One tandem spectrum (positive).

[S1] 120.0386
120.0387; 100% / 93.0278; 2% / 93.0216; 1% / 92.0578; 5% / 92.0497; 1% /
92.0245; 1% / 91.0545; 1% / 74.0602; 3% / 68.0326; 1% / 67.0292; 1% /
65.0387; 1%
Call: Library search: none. Formula: undetermined. Neutral losses: HCN to 93.0278. tR 619 s.

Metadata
MS platform: Q Exactive HF
Preparation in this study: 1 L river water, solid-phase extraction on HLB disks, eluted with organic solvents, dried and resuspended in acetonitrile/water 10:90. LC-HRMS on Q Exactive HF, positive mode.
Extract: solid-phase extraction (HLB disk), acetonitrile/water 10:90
Material: river surface water
Setting: river, Luxembourg monitoring
Method: LC-HRMS Q Exactive HF, positive mode
Data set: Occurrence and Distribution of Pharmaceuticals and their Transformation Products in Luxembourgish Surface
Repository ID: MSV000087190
